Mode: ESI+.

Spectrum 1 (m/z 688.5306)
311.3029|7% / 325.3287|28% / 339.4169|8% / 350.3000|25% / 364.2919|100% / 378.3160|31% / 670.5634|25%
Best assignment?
Likely formula C38H74NO7P ([M+H]+, ion C38H75NO7P+). This scan alone may not settle the call. RT 21.2 min.

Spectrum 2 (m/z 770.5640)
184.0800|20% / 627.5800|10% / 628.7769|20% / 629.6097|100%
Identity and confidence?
Tentative composition C43H79NO8P+. The selected precursor is its M+2 isotope peak. RT 21.2 min.

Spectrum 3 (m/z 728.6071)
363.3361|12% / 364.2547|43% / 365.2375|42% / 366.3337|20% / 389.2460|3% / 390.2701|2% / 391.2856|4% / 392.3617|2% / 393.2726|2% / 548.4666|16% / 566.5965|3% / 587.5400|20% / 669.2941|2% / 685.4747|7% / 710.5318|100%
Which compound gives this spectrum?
Tentative composition C42H82NO8+. This scan alone may not settle the call. Some main peaks are unassigned, so the spectrum may be mixed. RT 21.2 min.

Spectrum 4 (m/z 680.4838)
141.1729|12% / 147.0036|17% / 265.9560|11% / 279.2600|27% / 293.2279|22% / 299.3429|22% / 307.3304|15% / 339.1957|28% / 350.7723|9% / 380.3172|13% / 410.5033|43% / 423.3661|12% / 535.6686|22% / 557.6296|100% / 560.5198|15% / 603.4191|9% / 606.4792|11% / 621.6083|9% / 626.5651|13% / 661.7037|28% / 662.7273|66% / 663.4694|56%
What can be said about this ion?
Ion formula C42H67NO4P+; adduct and structure open. This ion alone may not settle the call. Some main peaks are unassigned, so the spectrum may be mixed. RT 21.4 min.

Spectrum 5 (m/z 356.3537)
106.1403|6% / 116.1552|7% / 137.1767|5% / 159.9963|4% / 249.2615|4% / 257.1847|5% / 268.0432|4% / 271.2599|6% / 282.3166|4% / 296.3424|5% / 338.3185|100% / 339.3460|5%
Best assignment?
Ion formula C22H46NO2+; adduct and structure open. RT 21.4 min.

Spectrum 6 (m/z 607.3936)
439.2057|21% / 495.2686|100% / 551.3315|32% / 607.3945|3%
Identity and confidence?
Mass differences fit C4H8 to 551.3315. Main product ions: 551.3315 C34H48O4P+, 495.2686 C30H40O4P+. Likely formula C38H55O4P ([M+H]+, ion C38H56O4P+). RT 21.4 min.
Chance of each structure for C38H55O4P [M+H]+: CC(C)(C)c1ccc(OP(=O)(Oc2ccc(C(C)(C)C)cc2C(C)(C)C)Oc2ccc(C(C)(C)C)cc2C(C)(C)C)cc1 (in silico) (0.16); (2-tert-butylphenyl) bis(2,4-ditert-butylphenyl) phosphate, CC(C)(C)c1ccc(OP(=O)(Oc2ccccc2C(C)(C)C)Oc2ccc(C(C)(C)C)cc2C(C)(C)C)c(C(C)(C)C)c1 (0.04); none of these (0.80)

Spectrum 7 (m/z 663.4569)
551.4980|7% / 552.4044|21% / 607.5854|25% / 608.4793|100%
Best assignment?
Ion formula C42H64O4P+; adduct and structure open. This scan alone may not settle the call. RT 21.5 min.

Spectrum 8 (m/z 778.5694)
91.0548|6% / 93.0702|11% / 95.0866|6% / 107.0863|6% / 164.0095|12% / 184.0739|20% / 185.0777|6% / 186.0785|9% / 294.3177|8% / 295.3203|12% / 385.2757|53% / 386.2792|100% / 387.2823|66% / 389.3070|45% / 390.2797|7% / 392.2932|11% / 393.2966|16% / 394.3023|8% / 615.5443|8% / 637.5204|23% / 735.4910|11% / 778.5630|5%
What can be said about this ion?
Tentative composition C45H79NO7P+. The selected precursor is its M+2 isotope peak. RT 21.7 min.

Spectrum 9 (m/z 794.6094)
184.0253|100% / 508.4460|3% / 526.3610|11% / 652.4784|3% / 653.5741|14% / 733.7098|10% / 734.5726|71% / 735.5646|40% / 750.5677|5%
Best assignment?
Tentative composition C46H85NO7P+. This scan alone may not settle the call. RT 21.7 min.

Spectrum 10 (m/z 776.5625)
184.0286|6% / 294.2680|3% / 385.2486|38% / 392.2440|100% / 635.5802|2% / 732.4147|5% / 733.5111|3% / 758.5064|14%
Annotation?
Ion formula C45H79NO7P+; adduct and structure open. This scan alone may not settle the call. RT 21.8 min.

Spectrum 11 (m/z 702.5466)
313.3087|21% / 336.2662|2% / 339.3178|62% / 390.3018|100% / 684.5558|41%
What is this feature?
Ion formula C39H77NO7P+; adduct and structure open. This scan alone may not settle the call. RT 21.9 min.

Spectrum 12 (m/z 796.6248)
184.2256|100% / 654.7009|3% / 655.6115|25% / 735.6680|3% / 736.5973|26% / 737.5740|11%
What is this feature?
Tentative composition C46H87NO7P+. This scan alone may not settle the call. Some main peaks are unassigned, so the spectrum may be mixed. RT 21.9 min.

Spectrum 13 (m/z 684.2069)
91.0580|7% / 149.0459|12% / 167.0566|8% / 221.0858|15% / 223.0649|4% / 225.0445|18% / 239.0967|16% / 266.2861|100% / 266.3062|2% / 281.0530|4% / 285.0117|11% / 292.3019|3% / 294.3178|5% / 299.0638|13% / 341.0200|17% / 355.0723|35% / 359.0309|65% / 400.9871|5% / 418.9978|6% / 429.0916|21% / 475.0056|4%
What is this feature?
Reads as siloxane background ion. RT 22.0 min.

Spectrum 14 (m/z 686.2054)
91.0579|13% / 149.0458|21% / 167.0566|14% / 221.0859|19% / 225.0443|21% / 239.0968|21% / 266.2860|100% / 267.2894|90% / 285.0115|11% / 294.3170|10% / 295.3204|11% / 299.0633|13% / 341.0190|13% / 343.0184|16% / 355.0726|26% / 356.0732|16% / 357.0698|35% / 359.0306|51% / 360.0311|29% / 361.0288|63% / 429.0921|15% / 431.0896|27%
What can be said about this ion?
Reads as siloxane background ion. RT 22.0 min.

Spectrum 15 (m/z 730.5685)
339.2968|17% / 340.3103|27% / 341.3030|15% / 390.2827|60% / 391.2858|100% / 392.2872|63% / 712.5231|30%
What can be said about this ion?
Tentative composition C41H79NO7P+. The selected precursor is its M+2 isotope peak. RT 22.0 min.

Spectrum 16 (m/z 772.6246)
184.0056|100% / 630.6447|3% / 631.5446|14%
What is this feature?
Tentative composition C44H87NO7P+. This ion alone may not settle the call. RT 22.1 min.

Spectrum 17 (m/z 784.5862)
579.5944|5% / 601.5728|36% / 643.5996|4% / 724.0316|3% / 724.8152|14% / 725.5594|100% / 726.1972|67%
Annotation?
Tentative composition C42H84NNaO8P+. This scan alone may not settle the call. Some main peaks are unassigned, so the spectrum may be mixed. RT 22.1 min.

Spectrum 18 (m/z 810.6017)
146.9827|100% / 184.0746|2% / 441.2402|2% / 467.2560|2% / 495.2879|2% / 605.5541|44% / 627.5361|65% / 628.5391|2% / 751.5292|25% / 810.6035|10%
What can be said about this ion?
Mass differences fit C3H9N to 751.5292. Ion formula C44H86NNaO8P+; adduct and structure open. This scan alone may not settle the call. RT 22.2 min.

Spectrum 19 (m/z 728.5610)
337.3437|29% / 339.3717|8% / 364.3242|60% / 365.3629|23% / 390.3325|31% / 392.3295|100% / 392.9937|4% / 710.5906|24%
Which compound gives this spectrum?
Tentative composition C41H79NO7P+. Class: Glycerophospholipids. This scan alone may not settle the call. RT 22.3 min.

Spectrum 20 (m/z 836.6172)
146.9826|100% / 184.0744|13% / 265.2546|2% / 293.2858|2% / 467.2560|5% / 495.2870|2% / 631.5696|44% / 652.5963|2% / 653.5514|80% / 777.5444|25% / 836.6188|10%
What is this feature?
Mass differences fit C3H9N to 777.5444. Likely formula C46H88NO8P ([M+Na]+, ion C46H88NNaO8P+). Class: Glycerophospholipids. This scan alone may not settle the call. RT 22.4 min.

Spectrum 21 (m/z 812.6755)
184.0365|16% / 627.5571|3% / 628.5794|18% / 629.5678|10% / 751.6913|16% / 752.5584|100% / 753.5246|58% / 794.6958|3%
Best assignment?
Tentative composition C47H92N2O6P+. The selected precursor is its M+1 isotope peak. RT 22.4 min.

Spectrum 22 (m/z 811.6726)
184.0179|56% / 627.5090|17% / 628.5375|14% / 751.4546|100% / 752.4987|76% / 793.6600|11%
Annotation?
Tentative composition C47H92N2O6P+. This scan alone may not settle the call. Some main peaks are unassigned, so the spectrum may be mixed. RT 22.5 min.

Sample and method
Organism: Homo sapiens
MS platform: LTQ Orbitrap Velos
Run details: strain: HEK293T; time: 48 h; material: cells; treatment: viral protein NSP10 plasmid
Project: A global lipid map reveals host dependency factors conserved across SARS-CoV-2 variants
